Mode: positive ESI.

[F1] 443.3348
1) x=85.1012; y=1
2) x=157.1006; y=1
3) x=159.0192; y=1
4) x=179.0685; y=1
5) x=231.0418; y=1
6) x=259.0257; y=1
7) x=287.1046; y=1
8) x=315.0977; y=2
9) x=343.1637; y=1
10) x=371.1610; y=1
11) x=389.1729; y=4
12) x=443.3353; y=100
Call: Best ion formula, uncertain: C23H48NaO6+. This ion alone may not settle the call. RT = 6.2 min

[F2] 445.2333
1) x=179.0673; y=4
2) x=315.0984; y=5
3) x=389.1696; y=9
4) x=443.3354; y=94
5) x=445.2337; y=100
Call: Best ion formula, uncertain: C20H39NaO7P+. RT = 6.2 min

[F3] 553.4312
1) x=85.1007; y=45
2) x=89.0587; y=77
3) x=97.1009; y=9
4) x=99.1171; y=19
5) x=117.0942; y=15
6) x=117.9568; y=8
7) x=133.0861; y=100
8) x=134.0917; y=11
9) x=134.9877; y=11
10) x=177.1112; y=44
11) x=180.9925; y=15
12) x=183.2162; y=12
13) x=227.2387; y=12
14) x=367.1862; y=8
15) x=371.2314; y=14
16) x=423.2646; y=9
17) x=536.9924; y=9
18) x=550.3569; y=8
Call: Best ion formula, uncertain: C29H61O9+. A better scan would help confirm this. Estimated probability 0.80. RT = 6.2 min

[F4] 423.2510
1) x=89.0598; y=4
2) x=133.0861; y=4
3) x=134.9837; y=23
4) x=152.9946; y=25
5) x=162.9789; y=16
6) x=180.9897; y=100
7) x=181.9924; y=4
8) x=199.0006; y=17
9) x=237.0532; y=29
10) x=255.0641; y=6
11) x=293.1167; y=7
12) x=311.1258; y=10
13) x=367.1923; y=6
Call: Likely dibutyl 2-dibutoxyphosphorylbutanedioate, CCCCOC(=O)CC(C(=O)OCCCC)P(=O)(OCCCC)OCCCC (C20H39O7P, [M+H]+). Estimated probability 0.76. RT = 6.2 min.
Structure candidates for C20H39O7P [M+H]+, most likely first: dibutyl 2-dibutoxyphosphorylbutanedioate, CCCCOC(=O)CC(C(=O)OCCCC)P(=O)(OCCCC)OCCCC 0.76 | none of these 0.24

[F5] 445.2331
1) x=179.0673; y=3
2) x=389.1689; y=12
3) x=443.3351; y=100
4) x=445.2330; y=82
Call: Mass differences fit C4H8 to 389.1689. Best ion formula, uncertain: C20H39NaO7P+. RT = 6.3 min

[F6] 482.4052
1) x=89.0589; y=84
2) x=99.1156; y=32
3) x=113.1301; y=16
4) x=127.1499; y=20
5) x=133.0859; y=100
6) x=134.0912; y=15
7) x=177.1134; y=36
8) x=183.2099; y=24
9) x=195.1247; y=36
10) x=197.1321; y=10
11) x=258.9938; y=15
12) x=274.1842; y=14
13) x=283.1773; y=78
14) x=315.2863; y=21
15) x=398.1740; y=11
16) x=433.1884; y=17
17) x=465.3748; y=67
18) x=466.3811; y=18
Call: The ion is C25H56NO7+. A better scan would help confirm this. RT = 6.3 min

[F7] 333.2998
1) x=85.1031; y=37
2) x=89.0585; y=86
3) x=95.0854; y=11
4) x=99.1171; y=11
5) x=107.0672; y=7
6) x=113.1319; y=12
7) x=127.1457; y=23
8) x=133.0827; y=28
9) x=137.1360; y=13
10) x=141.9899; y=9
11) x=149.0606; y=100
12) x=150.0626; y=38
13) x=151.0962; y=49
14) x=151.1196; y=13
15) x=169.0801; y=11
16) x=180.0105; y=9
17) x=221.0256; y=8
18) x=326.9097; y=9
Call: The ion is C19H41O4+. A better scan would help confirm this. RT = 6.3 min

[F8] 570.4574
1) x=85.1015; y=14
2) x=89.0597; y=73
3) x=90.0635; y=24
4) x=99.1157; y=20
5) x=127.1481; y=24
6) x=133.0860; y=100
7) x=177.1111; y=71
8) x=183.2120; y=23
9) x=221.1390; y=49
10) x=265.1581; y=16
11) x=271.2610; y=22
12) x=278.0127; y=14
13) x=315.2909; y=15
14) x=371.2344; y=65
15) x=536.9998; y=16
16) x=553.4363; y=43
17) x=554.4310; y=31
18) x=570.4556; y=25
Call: Best ion formula, uncertain: C29H64NO9+. Estimated probability 0.60. RT = 6.3 min.
Structure candidates for C29H60O9 [M+NH4]+, most likely first: CCCCCCCCCCCCCOCCOCCOCCOCCOCCOCCOCCOCCO 0.10 | CC(C)CCCCCCCCCCOCCOCCOCCOCCOCCOCCOCCOCCO 0.05 | none of these 0.85

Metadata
Sample origin: Homo sapiens
Instrument: maXis
Study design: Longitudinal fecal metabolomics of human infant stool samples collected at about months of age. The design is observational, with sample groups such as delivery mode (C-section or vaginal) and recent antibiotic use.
Clinical group: born by C-section
Material: stool
Treatment: antibiotic use within <1 month
Extract: 90% EtOH
Data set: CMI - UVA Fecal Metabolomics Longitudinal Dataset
Tags: CMI, GNPS, Fecal, Metabolomics
MassIVE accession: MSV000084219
